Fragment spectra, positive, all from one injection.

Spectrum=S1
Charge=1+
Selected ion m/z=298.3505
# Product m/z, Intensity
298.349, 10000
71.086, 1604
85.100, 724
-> The ion is C20H44N+. Observed at 652 s.
Fragment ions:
71.086 C5H11+
85.100 C6H13+
298.349 precursor

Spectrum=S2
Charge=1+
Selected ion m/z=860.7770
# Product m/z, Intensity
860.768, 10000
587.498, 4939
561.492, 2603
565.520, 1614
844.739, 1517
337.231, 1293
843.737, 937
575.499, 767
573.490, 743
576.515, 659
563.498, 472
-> The ion is C54H102NO6+. Observed at 475 s.
Fragment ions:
565.520 C36H69O4+
573.490 C37H65O4+
576.515 C33H70NO6+
843.737 C54H99O6+ loss of NH3
844.739 C53H98NO6+ loss of CH4
860.768 precursor

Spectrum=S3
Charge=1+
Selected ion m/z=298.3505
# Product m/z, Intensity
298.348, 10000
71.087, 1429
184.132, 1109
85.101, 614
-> Best ion formula, uncertain: C20H44N+. This scan alone may not settle the call. Observed at 436 s.

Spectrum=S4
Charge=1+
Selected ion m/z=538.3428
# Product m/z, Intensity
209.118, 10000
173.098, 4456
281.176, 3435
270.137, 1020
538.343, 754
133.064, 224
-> Best ion formula, uncertain: C29H48NO8+. Observed at 674 s.
Fragment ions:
209.118 C12H17O3+
281.176 C16H25O4+
538.343 precursor

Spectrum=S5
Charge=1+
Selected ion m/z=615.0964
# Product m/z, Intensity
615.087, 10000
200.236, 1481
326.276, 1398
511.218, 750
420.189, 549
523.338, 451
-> Best ion formula, uncertain: C30H24KO12+. This ion alone may not settle the call. Observed at 163 s.

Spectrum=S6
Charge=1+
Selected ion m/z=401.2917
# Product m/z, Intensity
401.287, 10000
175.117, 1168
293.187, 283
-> Best ion formula, uncertain: C20H42NaO6+. This ion alone may not settle the call. Observed at 535 s.

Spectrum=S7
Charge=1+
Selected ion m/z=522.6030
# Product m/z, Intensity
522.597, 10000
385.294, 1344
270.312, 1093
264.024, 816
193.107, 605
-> Best ion formula, uncertain: C36H76N+. This scan alone may not settle the call. Observed at 810 s.

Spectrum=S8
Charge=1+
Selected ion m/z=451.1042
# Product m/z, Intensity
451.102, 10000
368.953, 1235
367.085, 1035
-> The ion is C22H20NaO9+. This ion alone may not settle the call. Observed at 139 s.

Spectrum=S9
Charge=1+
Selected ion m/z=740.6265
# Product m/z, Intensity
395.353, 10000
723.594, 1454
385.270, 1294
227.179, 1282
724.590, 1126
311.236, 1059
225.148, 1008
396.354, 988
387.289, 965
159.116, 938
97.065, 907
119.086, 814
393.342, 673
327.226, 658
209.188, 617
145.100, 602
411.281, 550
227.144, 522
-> Ion C47H82NO5+, likely [M+NH4]+ of C47H78O5; structure open. Observed at 430 s.
Fragment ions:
97.065 C6H9O+
119.086 C9H11+
145.100 C11H13+
159.116 C12H15+
225.148 C13H21O3+
227.144 C16H19O+
227.179 C17H23+
311.236 C22H31O+
387.289 C25H39O3+
395.353 C25H47O3+
723.594 C47H79O5+ loss of NH3
724.590 C46H78NO5+ loss of CH4

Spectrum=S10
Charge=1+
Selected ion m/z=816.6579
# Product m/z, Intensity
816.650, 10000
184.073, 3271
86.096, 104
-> Ion C46H91NO8P+, likely [M+H]+ of C46H90NO8P; structure open. Observed at 418 s.
Fragment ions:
184.073 C5H15NO4P+
816.650 precursor

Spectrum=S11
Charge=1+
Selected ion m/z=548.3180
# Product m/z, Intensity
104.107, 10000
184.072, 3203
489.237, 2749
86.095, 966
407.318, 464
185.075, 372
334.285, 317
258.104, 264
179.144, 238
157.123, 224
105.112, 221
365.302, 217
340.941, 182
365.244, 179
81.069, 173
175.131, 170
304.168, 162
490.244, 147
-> Precursor loses C3H9N to 489.237. By mass alone: 104.107 C5H14NO+, 86.095 C5H12N+. No formula scored well. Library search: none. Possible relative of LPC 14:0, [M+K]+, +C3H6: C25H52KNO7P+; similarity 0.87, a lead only. Observed at 231 s.

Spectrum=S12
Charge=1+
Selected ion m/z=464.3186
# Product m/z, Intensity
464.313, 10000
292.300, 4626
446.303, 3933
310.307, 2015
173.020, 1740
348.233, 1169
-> Tentatively the lipid LPE O-18:2 (C23H46NO6P, [M+H]+). Observed at 241 s.
Fragment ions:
173.020 C3H10O6P+
292.300 C20H38N+ loss of C3H9O6P
446.303 C23H45NO5P+ loss of H2O
464.313 precursor

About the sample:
Instrument: 6560 Q-TOF LC/MS
Study design: Untargeted LC-HRMS lipidomics platform applied to zebrafish liver tissue.
Run details: run type: pooled QC
Data set: Lipidomics of zebrafish liver tissues
